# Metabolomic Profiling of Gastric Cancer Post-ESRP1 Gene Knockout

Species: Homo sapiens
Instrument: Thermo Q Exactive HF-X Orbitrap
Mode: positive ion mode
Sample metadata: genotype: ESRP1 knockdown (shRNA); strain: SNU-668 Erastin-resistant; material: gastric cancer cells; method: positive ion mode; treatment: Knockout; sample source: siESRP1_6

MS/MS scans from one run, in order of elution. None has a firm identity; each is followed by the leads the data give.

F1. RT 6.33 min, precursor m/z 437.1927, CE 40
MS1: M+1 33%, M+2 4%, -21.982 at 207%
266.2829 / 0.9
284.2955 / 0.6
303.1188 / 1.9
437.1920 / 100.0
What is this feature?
Tentative composition C24H30NaO6+. This scan alone may not settle the call.

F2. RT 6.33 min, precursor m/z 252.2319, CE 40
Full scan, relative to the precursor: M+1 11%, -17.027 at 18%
55.0548 / 38.0 C4H7+
57.0700 / 12.1 C4H9+
67.0547 / 39.0 C5H7+
69.0704 / 50.9 C5H9+
71.0854 / 10.8 C5H11+
81.0702 / 58.6 C6H9+
83.0857 / 29.9 C6H11+
93.0701 / 14.1 C7H9+
95.0857 / 59.7 C7H11+
96.0554 / 9.8
97.1012 / 16.4 C7H13+
109.1017 / 26.1 C8H13+
114.0908 / 9.5 C6H12NO+
116.1429 / 13.5 C7H18N+
119.0851 / 10.3 C9H11+
121.1006 / 14.9 C9H13+
123.1169 / 15.1 C9H15+
133.1004 / 13.4 C10H13+
135.1155 / 13.0
137.1318 / 14.7 C10H17+
147.1161 / 14.8
151.1477 / 11.9 C11H19+
161.1316 / 9.2
177.0884 / 18.1
193.1195 / 24.4
217.1945 / 50.7 C16H25+
235.2051 / 60.7 C16H27O+
252.2310 / 100.0 C16H30NO+ (precursor)
Identity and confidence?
A weak lead: FA 16:2 amide, C16H29NO, [M+H]+.

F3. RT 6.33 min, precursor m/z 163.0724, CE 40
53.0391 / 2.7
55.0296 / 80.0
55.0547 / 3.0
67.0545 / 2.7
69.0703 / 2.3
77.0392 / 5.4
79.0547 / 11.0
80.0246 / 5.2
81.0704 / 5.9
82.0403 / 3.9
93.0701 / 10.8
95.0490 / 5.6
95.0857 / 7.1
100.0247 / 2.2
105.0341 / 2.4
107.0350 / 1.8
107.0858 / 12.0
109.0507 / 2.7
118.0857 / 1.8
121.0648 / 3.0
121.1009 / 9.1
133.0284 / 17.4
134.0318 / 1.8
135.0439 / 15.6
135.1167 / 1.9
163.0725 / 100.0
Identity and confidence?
Fragments with one fitting formula: 107.0858 C8H11+, 95.0857 C7H11+, 95.0490 C6H7O+, 93.0701 C7H9+, 81.0704 C6H9+, 80.0246 C3H2N3+, 79.0547 C6H7+, 55.0296 C2H3N2+. Formula candidates: C6H7N6+ 0.17.

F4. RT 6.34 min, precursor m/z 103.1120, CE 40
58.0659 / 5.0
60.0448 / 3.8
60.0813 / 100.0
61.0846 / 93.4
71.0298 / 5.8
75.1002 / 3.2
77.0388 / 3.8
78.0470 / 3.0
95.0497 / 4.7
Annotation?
Tentative composition C6H15O+. This ion alone may not settle the call. The spectrum may be mixed.

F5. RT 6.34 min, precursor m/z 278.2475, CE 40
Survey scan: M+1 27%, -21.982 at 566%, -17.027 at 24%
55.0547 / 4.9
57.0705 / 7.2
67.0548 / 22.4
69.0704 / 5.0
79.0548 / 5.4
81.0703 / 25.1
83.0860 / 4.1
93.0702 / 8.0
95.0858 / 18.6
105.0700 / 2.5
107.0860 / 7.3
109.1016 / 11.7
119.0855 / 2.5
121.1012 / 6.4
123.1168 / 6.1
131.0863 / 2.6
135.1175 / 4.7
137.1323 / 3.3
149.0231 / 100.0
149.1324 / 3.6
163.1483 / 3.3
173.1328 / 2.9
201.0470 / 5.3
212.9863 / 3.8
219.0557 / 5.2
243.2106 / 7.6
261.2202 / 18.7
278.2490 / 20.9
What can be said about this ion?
Tentative composition C18H32NO+. May be an in-source fragment.

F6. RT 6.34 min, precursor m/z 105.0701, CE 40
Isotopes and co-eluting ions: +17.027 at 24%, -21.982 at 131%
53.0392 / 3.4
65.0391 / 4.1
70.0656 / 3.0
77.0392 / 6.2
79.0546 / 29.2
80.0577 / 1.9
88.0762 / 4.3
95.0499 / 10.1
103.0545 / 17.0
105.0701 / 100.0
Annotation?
Neutral losses: C2H4 to 77.0392. Fragments with one fitting formula: 103.0545 C8H7+, 79.0546 C6H7+, 65.0391 C5H5+.

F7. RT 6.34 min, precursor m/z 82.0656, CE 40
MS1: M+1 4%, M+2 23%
53.0028 / 3.3
53.0392 / 4.2 C4H5+
55.0548 / 100.0 C4H7+
71.0297 / 3.5
80.0583 / 4.5
Identity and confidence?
Tentative composition C5H8N+.

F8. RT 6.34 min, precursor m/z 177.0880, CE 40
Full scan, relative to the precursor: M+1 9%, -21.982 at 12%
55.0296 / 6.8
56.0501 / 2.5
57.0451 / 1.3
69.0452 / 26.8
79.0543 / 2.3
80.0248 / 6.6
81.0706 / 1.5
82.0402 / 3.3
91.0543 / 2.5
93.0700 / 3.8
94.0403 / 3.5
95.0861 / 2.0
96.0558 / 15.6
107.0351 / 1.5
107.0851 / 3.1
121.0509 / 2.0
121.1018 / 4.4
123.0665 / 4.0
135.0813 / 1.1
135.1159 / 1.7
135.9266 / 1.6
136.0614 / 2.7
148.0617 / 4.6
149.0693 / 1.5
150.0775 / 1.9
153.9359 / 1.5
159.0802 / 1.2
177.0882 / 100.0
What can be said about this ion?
The ion is C9H14NaO2+. This ion alone may not settle the call.

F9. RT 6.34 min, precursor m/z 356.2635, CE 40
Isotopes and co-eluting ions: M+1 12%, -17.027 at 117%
55.0548 / 12.7 C4H7+
57.0702 / 5.3 C4H9+
59.0498 / 27.7 C3H7O+
69.0707 / 11.5 C5H9+
70.0656 / 12.6
73.0475 / 4.2
83.0861 / 6.4 C6H11+
87.0441 / 7.1 C4H7O2+
88.0766 / 14.3
89.0600 / 100.0 C4H9O2+
103.0752 / 4.2 C5H11O2+
106.0866 / 8.4
147.1012 / 48.6 C7H15O3+
165.0895 / 7.7
177.0888 / 7.7
179.1048 / 4.8
181.1211 / 5.1
191.1045 / 4.3
193.1190 / 20.1
205.1430 / 20.1
212.2532 / 12.5
223.1310 / 9.9
239.1611 / 5.1
263.1856 / 5.0 C13H27O5+
303.0183 / 7.9
303.1038 / 5.1
338.3392 / 12.2
339.2373 / 35.2 C16H35O7+
What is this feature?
Ion C16H38NO7+, likely [M+NH4]+ of C16H34O7; structure open.

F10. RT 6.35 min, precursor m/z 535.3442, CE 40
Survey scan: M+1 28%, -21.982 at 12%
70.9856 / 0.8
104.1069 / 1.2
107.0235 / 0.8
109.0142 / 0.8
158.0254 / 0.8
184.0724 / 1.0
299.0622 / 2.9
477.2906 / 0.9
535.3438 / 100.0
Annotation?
Reads as siloxane background ion. This scan alone may not settle the call.

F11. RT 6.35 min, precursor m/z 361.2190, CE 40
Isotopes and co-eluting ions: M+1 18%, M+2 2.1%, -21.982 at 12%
129.0181 / 0.9 C5H5O4+
185.0810 / 0.7 C9H13O4+
361.2187 / 100.0 C16H34NaO7+ (precursor)
Which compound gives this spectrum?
Ion C16H34NaO7+, likely [M+Na]+ of C16H34O7; structure open. This ion alone may not settle the call.

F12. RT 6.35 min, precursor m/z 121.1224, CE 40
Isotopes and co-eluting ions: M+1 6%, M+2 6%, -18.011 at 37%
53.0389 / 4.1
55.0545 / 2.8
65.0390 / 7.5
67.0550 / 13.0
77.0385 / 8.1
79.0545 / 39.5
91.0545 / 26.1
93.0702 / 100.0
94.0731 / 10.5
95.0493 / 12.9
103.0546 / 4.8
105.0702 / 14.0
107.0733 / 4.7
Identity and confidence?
No confident match or formula.

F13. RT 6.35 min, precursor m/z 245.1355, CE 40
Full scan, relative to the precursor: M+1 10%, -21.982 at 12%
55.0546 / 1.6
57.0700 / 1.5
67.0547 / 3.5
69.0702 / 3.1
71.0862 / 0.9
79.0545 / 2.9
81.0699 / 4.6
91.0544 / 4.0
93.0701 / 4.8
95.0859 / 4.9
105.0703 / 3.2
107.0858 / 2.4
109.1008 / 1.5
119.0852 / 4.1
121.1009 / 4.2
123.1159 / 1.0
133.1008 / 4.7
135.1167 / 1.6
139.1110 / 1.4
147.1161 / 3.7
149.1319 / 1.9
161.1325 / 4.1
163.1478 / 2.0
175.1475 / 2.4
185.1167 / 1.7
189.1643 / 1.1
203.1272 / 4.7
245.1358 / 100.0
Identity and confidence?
Formula candidates: C16H21S+ 0.76; C10H22NaO5+ 0.11. If C16H21S+: assigned ions: 175.1475 C13H19+, 163.1478 C12H19+, 161.1325 C12H17+, 149.1319 C11H17+, 147.1161 C11H15+, 135.1167 C10H15+, 133.1008 C10H13+, 121.1009 C9H13+, 119.0852 C9H11+, 109.1008 C8H13+, 107.0858 C8H11+, 105.0703 C8H9+, 95.0859 C7H11+, 93.0701 C7H9+, 91.0544 C7H7+, 81.0699 C6H9+, 79.0545 C6H7+, 71.0862 C5H11+, 69.0702 C5H9+, 67.0547 C5H7+, 57.0700 C4H9+, 55.0546 C4H7+.

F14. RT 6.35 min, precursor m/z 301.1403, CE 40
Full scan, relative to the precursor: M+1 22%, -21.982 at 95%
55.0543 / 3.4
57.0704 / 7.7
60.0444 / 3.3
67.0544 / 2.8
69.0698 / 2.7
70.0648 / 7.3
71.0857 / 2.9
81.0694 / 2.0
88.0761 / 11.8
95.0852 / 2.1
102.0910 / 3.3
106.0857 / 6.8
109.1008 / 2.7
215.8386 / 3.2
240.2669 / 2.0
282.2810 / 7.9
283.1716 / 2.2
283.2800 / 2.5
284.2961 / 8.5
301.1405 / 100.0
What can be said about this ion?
Fragments with one fitting formula: 109.1008 C8H13+, 102.0910 C5H12NO+, 95.0852 C7H11+, 88.0761 C4H10NO+, 81.0694 C6H9+, 71.0857 C5H11+, 70.0648 C4H8N+, 69.0698 C5H9+, 67.0544 C5H7+, 60.0444 C2H6NO+, 57.0704 C4H9+, 55.0543 C4H7+. Often a marker: 70.0648 (proline immonium); isomers are possible.

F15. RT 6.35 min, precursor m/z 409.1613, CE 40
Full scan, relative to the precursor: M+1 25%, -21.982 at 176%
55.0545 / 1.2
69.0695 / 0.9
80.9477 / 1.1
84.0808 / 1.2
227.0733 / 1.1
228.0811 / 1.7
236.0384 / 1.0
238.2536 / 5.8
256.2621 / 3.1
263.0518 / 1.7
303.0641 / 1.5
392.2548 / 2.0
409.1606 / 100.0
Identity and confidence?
Fragments with one fitting formula: 84.0808 C5H10N+, 69.0695 C5H9+, 55.0545 C4H7+. Often a marker: 84.0808 (lysine or pipecolate immonium); isomers are possible.

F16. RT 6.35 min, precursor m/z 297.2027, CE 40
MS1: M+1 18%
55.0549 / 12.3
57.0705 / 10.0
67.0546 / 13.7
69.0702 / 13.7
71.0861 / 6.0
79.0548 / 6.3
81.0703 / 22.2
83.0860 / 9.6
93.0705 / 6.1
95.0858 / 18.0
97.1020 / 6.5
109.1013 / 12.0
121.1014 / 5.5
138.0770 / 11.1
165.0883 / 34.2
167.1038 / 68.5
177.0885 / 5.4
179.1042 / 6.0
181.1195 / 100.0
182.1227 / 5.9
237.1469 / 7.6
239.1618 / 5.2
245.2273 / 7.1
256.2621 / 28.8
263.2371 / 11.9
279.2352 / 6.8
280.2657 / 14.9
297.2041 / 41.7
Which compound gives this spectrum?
Fragments with one fitting formula: 95.0858 C7H11+, 93.0705 C7H9+, 83.0860 C6H11+, 81.0703 C6H9+, 79.0548 C6H7+, 71.0861 C5H11+, 69.0702 C5H9+, 67.0546 C5H7+, 57.0705 C4H9+.

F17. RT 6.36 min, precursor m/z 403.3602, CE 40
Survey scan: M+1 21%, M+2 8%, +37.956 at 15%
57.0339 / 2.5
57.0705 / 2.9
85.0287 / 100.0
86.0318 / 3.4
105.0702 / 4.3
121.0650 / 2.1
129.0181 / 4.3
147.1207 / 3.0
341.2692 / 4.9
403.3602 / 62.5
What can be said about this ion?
Fragments with one fitting formula: 85.0287 C4H5O2+. Formula candidates: C24H51O2S+ 0.08.

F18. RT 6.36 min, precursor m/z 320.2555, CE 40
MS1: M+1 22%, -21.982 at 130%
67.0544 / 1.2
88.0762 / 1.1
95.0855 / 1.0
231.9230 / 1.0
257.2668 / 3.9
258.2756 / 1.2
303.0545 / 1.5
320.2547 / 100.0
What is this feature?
The ion is C18H35NNaO2+. This ion alone may not settle the call.

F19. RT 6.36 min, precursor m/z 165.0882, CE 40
55.0299 / 2.9 C2H3N2+
56.0501 / 3.3 C3H6N+
57.0454 / 3.2 C2H5N2+
67.0547 / 8.1
68.0249 / 11.4
69.0453 / 12.8 C3H5N2+
72.0561 / 3.7
80.9483 / 5.0
81.0704 / 9.4
82.0401 / 8.4 C3H4N3+
84.0558 / 3.2 C3H6N3+
91.0547 / 2.9
93.0704 / 3.5
94.0404 / 6.0 C4H4N3+
95.0861 / 7.4
98.0717 / 12.4 C4H8N3+
103.0540 / 3.3
109.0504 / 3.2 C4H5N4+
109.1012 / 3.7
111.0666 / 7.6 C4H7N4+
119.0854 / 2.6
120.0808 / 54.5
123.0660 / 6.5 C5H7N4+
124.0623 / 2.8
136.0618 / 10.2 C5H6N5+
138.0773 / 8.3 C5H8N5+
147.1174 / 4.0
165.0888 / 100.0 C6H9N6+ (precursor)
What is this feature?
Tentative composition C6H9N6+. This spectrum alone may not be enough to confirm it.
